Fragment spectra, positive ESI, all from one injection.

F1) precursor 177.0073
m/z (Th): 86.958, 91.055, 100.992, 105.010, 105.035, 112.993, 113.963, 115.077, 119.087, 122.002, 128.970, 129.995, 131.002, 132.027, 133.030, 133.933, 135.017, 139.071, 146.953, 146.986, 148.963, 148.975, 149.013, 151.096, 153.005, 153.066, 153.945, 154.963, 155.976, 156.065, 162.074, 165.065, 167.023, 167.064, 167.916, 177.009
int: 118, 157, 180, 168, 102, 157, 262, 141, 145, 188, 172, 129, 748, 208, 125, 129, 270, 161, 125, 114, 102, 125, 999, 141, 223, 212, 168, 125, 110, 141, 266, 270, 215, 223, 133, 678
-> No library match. No formula scored well. Mass differences fit CO to 149.013, CH2O2 to 131.002, CH2O2 + H2O to 112.993. Eluted at 5.7 min.

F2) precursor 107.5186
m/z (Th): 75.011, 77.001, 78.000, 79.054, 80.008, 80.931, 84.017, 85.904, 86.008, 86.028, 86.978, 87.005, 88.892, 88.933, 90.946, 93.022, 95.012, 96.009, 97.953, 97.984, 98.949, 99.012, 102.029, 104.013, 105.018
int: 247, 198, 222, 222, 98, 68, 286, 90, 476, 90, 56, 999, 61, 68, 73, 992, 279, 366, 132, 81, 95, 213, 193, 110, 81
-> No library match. No formula scored well. Eluted at 5.7 min.

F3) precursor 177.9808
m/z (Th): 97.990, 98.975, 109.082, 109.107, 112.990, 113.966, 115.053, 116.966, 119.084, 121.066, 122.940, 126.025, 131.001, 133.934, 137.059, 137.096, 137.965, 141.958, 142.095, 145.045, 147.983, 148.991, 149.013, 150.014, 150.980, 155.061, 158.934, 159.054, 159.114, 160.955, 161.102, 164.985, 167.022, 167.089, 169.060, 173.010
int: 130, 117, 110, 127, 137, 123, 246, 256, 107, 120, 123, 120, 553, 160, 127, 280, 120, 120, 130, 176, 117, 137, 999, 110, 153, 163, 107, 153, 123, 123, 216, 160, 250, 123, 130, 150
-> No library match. No formula scored well. Mass differences fit NH3 to 160.955, CH2O2 + H2O to 113.966. Eluted at 5.8 min.

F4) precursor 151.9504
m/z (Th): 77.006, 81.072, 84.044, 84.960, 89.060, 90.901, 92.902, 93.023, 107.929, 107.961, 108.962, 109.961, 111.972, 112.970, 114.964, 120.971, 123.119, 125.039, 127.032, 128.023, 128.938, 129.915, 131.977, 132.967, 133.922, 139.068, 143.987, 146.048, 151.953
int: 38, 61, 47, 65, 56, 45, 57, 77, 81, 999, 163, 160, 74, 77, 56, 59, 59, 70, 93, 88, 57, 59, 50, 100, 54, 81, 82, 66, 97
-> Likely inorganic or metal-containing ion. Eluted at 5.8 min.

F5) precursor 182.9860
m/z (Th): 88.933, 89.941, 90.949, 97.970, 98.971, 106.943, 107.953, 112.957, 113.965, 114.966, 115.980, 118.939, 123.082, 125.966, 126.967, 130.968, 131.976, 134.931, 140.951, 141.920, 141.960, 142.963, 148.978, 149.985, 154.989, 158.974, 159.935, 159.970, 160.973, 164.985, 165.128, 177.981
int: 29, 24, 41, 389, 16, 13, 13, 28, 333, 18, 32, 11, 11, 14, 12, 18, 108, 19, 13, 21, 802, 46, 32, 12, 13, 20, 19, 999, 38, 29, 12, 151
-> Likely inorganic or metal-containing ion. Eluted at 5.8 min.

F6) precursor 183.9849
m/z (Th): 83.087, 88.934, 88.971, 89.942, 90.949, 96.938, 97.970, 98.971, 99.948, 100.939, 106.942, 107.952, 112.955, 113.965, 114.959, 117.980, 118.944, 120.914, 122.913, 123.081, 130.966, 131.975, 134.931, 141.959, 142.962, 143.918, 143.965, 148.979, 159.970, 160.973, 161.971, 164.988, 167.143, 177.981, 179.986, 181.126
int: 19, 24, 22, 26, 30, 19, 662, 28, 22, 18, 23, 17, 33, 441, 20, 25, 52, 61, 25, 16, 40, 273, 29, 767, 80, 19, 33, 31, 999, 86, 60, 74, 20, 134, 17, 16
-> Likely inorganic or metal-containing ion. Eluted at 5.9 min.

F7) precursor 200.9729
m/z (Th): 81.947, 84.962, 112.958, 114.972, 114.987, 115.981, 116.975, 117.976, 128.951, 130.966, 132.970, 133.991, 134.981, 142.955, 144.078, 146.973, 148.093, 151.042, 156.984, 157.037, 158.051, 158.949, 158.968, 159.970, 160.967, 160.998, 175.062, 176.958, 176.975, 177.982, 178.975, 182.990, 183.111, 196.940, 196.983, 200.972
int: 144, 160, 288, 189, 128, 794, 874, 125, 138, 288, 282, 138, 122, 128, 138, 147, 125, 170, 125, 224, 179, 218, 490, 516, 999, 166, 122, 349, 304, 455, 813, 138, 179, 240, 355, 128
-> Likely inorganic or metal-containing ion. Eluted at 5.9 min.

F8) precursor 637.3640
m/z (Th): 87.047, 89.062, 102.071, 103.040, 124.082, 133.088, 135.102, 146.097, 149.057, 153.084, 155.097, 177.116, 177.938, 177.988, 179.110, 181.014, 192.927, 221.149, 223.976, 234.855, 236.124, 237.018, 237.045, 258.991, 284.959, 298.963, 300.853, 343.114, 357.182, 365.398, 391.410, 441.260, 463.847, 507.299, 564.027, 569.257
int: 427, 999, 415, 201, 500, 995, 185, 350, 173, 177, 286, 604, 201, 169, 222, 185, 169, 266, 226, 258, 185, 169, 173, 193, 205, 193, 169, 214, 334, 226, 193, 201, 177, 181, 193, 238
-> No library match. No formula scored well. Eluted at 6.0 min.

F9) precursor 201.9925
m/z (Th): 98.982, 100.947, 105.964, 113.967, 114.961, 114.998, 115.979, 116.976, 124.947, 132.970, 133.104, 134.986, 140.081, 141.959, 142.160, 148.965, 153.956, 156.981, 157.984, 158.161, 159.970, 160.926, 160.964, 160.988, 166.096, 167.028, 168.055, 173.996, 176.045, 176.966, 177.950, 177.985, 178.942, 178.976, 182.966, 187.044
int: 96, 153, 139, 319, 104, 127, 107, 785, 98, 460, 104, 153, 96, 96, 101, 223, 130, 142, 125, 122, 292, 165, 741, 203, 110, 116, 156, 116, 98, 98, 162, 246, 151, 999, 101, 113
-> Likely inorganic or metal-containing ion. Eluted at 6.0 min.

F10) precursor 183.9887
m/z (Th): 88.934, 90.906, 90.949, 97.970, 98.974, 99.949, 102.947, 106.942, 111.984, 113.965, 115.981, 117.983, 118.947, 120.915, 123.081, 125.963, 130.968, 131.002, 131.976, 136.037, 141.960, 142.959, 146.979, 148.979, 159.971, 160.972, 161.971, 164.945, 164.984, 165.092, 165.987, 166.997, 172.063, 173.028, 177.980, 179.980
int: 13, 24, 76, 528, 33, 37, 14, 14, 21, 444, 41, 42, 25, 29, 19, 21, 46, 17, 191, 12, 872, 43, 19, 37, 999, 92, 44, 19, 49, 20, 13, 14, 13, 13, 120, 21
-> Likely inorganic or metal-containing ion. Eluted at 6.0 min.

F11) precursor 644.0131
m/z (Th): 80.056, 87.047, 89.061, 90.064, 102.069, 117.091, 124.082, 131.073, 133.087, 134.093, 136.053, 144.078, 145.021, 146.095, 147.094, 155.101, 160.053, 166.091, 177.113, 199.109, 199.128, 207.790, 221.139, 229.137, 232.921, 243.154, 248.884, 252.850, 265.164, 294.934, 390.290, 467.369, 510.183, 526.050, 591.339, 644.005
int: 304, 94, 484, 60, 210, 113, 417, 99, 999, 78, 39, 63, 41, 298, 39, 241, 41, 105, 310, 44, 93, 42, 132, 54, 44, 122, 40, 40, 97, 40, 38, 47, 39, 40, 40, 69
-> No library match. No formula scored well. Eluted at 6.1 min.

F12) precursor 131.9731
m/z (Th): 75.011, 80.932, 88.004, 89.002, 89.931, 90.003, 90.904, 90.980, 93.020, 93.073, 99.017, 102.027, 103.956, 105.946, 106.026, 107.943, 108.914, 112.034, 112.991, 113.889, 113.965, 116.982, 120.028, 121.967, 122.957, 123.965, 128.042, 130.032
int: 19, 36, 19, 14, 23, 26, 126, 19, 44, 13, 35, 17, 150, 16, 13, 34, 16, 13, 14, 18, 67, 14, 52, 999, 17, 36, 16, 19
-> Likely inorganic or metal-containing ion. Eluted at 6.2 min.

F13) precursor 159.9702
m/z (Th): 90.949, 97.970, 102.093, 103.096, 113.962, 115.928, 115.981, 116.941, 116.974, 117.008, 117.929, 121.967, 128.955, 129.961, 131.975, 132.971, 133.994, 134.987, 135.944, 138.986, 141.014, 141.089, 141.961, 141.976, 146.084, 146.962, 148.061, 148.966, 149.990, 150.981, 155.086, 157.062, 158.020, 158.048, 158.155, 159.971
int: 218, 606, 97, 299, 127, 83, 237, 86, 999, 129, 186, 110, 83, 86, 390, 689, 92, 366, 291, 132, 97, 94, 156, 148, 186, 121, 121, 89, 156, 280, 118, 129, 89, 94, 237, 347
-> Likely inorganic or metal-containing ion. Eluted at 6.2 min.

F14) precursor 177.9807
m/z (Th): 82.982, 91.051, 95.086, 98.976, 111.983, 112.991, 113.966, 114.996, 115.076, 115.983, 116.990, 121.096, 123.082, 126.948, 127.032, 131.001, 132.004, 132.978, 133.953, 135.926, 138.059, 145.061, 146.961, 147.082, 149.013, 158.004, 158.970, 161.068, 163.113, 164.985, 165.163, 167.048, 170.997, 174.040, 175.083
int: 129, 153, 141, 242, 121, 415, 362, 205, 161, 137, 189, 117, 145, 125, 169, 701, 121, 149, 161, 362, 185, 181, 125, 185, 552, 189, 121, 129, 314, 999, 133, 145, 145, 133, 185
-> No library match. No formula scored well. Mass differences fit CH2O2 + H2O to 113.966. Eluted at 6.3 min.

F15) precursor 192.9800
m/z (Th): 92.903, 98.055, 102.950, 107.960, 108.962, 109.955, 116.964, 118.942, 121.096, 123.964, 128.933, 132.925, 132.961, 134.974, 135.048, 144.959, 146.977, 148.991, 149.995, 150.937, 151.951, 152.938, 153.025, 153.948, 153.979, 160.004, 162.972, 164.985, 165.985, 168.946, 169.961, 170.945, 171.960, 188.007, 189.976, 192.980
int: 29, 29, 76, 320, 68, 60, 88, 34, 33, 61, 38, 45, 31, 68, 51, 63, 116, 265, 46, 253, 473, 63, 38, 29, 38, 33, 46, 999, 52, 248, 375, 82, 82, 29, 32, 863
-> Likely inorganic or metal-containing ion. Eluted at 6.3 min.

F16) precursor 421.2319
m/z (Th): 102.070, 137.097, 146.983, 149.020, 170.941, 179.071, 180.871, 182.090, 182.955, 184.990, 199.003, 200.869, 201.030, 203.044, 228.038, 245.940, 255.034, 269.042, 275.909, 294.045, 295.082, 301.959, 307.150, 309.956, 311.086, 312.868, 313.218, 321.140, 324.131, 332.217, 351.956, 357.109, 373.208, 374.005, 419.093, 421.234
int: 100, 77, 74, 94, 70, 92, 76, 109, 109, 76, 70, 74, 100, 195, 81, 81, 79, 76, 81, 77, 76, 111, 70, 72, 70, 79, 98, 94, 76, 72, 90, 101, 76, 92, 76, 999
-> Best ion formula, uncertain: C18H39NaO7P+. A better scan would help confirm this. Eluted at 6.3 min.

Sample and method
Acquired on: maXis 4G
Study design: Plasma from portal vein and peripheral blood of germ-free and specific-pathogen-free mice was profiled to see how the gut microbiota shapes circulating metabolites such as bile acids. Each sample was run undiluted and at 10x dilution.
Run type: blank
Project: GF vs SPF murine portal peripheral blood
